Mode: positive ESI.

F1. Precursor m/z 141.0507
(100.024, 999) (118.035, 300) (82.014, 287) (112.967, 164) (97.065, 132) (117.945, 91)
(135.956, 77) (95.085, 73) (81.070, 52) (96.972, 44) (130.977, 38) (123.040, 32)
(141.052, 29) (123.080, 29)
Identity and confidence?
Reads as magnesium adduct ion (MgC4H9N2O2+). Observed at 3.9 min.

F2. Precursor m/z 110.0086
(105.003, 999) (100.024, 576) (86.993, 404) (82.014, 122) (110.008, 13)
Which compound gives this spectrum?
Reads as magnesium adduct ion (MgC3H4NO2+). Observed at 3.8 min.

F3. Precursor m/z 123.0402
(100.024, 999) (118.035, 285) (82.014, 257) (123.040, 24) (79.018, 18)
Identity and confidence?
Reads as magnesium adduct ion (MgC4H7N2O+). Observed at 4.0 min.

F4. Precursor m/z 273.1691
(245.138, 999)[C12H21O5+ (loss of C2H4)] (121.101, 746)[C9H13+ (loss of C5H12O5)] (163.111, 427)[C11H15O+ (loss of C3H10O4)] (139.111, 409)[C9H15O+ (loss of C5H10O4)] (125.096, 346)[C8H13O+ (loss of C6H12O4)] (97.101, 333)[C7H13+ (loss of C7H12O5)]
(145.101, 310)[C11H13+ (loss of C3H12O5)] (227.127, 265)[C12H19O4+ (loss of C2H6O)] (135.117, 246)[C10H15+ (loss of C4H10O5)] (107.085, 233)[C8H11+ (loss of C6H14O5)] (93.070, 232)[C7H9+ (loss of C7H16O5)] (79.054, 205)[C6H7+ (loss of C8H18O5)]
(81.070, 196)[C6H9+ (loss of C8H16O5)] (119.085, 178)[C9H11+ (loss of C5H14O5)]
What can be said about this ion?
Tentative composition C14H25O5+. Observed at 4.3 min.

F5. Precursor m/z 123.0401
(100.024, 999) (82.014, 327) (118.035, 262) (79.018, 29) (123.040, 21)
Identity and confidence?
Reads as magnesium adduct ion (MgC4H7N2O+). Observed at 4.2 min.

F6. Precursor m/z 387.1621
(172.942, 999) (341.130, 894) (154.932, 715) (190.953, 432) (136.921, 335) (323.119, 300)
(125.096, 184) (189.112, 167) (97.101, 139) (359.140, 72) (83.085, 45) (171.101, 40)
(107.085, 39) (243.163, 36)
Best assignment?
Small ions: 125.096 C8H13O+, 97.101 C7H13+. No confident formula. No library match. Observed at 4.5 min.

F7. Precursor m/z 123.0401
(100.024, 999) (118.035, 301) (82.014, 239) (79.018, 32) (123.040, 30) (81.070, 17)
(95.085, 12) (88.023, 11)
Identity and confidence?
Reads as magnesium adduct ion (MgC4H7N2O+). Observed at 4.4 min.

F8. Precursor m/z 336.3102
(89.060, 999) (151.096, 345)[C6H15O4+ (loss of C12H27N)] (133.086, 197) (85.101, 169)[C6H13+] (319.284, 133)[C18H39O4+ (loss of NH3)] (107.070, 39)
(99.117, 20) (97.101, 13) (257.248, 13) (113.133, 12) (111.117, 12)
Which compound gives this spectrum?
Likely Triethylene Glycol Monododecyl Ether, CCCCCCCCCCCCOCCOCCOCCO or a close isomer (C18H38O4, [M+NH4]+). Likely class: Organooxygen compounds. Observed at 4.7 min.
Candidates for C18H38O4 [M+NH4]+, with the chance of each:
  0.72 Triethylene Glycol Monododecyl Ether, CCCCCCCCCCCCOCCOCCOCCO
  0.06 2-[2-[2-(10-methylundecoxy)ethoxy]ethoxy]ethanol, CC(C)CCCCCCCCCOCCOCCOCCO
  0.05 2-[2-[2-(3-methylundecoxy)ethoxy]ethoxy]ethanol, CCCCCCCCC(C)CCOCCOCCOCCO
  0.04 2-[2-[2-(9-methylundecoxy)ethoxy]ethoxy]ethanol, CCC(C)CCCCCCCCOCCOCCOCCO
  0.03 2-[2-[2-(5-methylundecoxy)ethoxy]ethoxy]ethanol, CCCCCCC(C)CCCCOCCOCCOCCO
  0.10 something else

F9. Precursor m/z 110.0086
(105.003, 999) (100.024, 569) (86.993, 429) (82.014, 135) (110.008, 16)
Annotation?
Reads as magnesium adduct ion (MgC3H4NO2+). Observed at 4.1 min.

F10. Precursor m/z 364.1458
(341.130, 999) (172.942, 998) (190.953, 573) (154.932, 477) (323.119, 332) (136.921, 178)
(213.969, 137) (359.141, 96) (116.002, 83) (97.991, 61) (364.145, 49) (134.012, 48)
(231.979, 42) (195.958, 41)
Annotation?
Likely metal adduct ion. Observed at 4.3 min.

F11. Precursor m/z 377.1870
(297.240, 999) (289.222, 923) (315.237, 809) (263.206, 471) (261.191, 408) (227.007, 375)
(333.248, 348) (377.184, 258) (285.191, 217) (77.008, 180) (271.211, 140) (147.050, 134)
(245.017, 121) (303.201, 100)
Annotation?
No confident formula. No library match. Observed at 4.7 min.

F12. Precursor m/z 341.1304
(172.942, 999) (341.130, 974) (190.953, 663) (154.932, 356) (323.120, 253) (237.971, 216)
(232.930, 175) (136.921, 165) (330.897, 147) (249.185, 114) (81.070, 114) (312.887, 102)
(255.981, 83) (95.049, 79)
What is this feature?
Mass differences fit H2O to 323.120. Small ions: 95.049 C6H7O+, 81.070 C6H9+. No confident formula. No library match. Observed at 4.5 min.

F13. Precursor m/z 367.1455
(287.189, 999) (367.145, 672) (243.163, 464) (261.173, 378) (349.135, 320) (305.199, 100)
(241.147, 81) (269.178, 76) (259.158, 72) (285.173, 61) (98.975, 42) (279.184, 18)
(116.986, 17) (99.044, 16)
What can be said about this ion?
Mass differences fit H2O to 349.135, SO3 to 287.189. No confident formula. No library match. Observed at 4.5 min.

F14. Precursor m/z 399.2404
(89.060, 999)[C4H9O2+] (151.096, 464)[C6H15O4+] (133.086, 179) (85.101, 168)[C6H13+] (319.284, 110)[C18H39O4+ (loss of SO3)] (107.070, 42)[C4H11O3+]
(97.101, 40)[C7H13+] (83.086, 26) (109.101, 24) (125.096, 23) (95.085, 16) (99.117, 16)
(111.116, 14) (145.102, 13)
What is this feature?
Tentatively 2-[2-(2-dodecoxyethoxy)ethoxy]ethyl hydrogen sulfate, CCCCCCCCCCCCOCCOCCOCCOS(=O)(=O)O or a related isomer (C18H38O7S, [M+H]+). Likely class: Organic sulfuric acids and derivatives. Observed at 4.7 min.
Candidates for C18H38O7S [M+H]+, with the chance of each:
  0.61 2-[2-(2-dodecoxyethoxy)ethoxy]ethyl hydrogen sulfate, CCCCCCCCCCCCOCCOCCOCCOS(=O)(=O)O
  0.39 something else

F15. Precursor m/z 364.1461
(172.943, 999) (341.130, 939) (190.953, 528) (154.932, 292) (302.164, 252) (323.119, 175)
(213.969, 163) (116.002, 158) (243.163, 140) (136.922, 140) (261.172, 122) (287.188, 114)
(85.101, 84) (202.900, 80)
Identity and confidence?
Likely metal adduct ion. Observed at 4.6 min.

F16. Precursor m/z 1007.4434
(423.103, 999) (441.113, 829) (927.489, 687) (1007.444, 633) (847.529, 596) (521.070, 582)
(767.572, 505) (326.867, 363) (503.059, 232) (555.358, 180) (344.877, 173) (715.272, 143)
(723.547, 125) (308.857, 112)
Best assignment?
Mass differences fit SO3 to 927.489. No confident formula. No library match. Observed at 4.5 min.

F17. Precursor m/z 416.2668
(89.060, 999)[C4H9O2+] (319.284, 711)[C18H39O4+ (loss of H3NO3S)] (151.096, 652)[C6H15O4+] (133.086, 279) (85.101, 157)[C6H13+] (107.070, 51)[C4H11O3+]
(257.248, 32) (99.117, 23) (97.101, 19) (83.086, 13) (87.044, 13) (113.133, 10)
Annotation?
Likely 2-[2-(2-dodecoxyethoxy)ethoxy]ethyl hydrogen sulfate, CCCCCCCCCCCCOCCOCCOCCOS(=O)(=O)O or a close isomer (C18H38O7S, [M+NH4]+). Likely class: Organic sulfuric acids and derivatives. Observed at 4.7 min.
Candidates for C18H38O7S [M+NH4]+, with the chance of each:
  0.70 2-[2-(2-dodecoxyethoxy)ethoxy]ethyl hydrogen sulfate, CCCCCCCCCCCCOCCOCCOCCOS(=O)(=O)O
  0.30 something else

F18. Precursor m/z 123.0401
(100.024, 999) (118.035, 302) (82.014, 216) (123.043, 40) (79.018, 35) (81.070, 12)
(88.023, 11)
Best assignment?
Reads as magnesium adduct ion (MgC4H7N2O+). Observed at 4.5 min.

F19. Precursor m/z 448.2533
(227.127, 999)[C12H19O4+] (413.216, 561)[C21H33O8+ (loss of H2O + NH3)] (123.080, 409)[C8H11O+] (125.096, 266)[C8H13O+] (189.112, 225)[C9H17O4+] (245.138, 192)[C12H21O5+]
(187.096, 136)[C9H15O4+] (97.101, 122)[C7H13+] (81.070, 111)[C6H9+] (95.085, 107)[C7H11+] (243.122, 102)[C12H19O5+] (141.091, 87)[C8H13O2+]
(151.075, 79)[C9H11O2+] (171.101, 69)[C9H15O3+]
Best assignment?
Tentative composition C21H38NO9+. Observed at 4.1 min.

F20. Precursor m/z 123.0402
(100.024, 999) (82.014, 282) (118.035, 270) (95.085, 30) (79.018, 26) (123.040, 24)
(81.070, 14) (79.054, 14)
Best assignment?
Reads as magnesium adduct ion (MgC4H7N2O+). Observed at 4.1 min.

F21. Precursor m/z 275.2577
(89.060, 999) (107.070, 616)[C4H11O3+ (loss of C12H24)] (85.101, 314)[C6H13+ (loss of C10H22O3)] (228.900, 127) (246.911, 98) (257.148, 61)
(119.086, 46) (210.890, 44) (264.922, 41) (81.070, 40) (189.128, 37) (121.101, 31)
(118.137, 29) (135.116, 28)
What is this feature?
Tentatively 2-(2-dodecoxyethoxy)ethanol, CCCCCCCCCCCCOCCOCCO or a related isomer (C16H34O3, [M+H]+). Likely class: Organooxygen compounds. Observed at 4.8 min.
Candidates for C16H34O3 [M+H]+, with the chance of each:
  0.43 2-(2-dodecoxyethoxy)ethanol, CCCCCCCCCCCCOCCOCCO
  0.57 something else

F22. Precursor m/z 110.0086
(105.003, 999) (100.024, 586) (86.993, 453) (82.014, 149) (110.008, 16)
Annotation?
Reads as magnesium adduct ion (MgC3H4NO2+). Observed at 3.9 min.

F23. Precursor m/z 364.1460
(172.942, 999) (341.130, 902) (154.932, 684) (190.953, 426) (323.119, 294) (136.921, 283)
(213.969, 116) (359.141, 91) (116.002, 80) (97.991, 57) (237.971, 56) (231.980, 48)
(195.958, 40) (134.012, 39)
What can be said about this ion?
Likely metal adduct ion. Observed at 4.2 min.

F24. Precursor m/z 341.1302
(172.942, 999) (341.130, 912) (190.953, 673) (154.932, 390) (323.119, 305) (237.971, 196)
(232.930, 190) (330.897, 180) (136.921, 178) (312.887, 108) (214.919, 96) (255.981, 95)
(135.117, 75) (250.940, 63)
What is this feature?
Mass differences fit H2O to 323.119. Small ions: 135.117 C10H15+. No confident formula. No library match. Observed at 4.3 min.

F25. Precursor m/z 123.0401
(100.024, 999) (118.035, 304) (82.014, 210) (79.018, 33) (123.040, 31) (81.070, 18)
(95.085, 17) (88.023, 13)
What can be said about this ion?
Reads as magnesium adduct ion (MgC4H7N2O+). Observed at 4.3 min.

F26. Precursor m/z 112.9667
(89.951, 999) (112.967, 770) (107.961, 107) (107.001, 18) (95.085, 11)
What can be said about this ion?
Likely inorganic or metal-containing ion. Observed at 4.2 min.

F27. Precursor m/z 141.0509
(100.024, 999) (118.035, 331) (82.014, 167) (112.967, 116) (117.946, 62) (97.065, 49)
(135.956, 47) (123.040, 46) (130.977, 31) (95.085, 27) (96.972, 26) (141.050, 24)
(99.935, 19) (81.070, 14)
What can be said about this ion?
Reads as magnesium adduct ion (MgC4H9N2O2+). Observed at 4.2 min.

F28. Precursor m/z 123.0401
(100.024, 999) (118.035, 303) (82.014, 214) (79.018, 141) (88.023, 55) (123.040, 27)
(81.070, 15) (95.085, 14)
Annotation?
Reads as magnesium adduct ion (MgC4H7N2O+). Observed at 4.7 min.

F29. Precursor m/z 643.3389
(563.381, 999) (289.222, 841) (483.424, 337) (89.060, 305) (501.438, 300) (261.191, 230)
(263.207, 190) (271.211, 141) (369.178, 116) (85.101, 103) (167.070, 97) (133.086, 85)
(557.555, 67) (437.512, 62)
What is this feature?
Mass differences fit SO3 to 563.381. Small ions: 167.070 C9H11O3+, 89.060 C4H9O2+, 85.101 C6H13+. No confident formula. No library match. Observed at 4.6 min.

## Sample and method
Organism listed for the study: Homo sapiens
Mass spectrometer: Q Exactive
Extract: ethanol
Material: surface swab
Setting: house
Title: Homechem LCMS data
MassIVE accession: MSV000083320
